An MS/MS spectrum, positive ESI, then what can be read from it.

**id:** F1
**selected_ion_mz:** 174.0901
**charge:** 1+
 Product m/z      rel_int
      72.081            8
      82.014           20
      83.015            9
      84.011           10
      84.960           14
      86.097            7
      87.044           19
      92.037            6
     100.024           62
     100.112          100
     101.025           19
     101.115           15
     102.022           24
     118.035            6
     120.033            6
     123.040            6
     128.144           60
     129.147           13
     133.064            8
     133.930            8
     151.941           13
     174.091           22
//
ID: Low-mass fragments fit 100.112 C6H14N+, 86.097 C5H12N+, 72.081 C4H10N+. tR 521 s.

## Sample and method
Mass spectrometer: Q Exactive
Study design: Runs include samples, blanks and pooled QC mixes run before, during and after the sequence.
Dataset: Laboratory UC Berkeley Metabolomics
MassIVE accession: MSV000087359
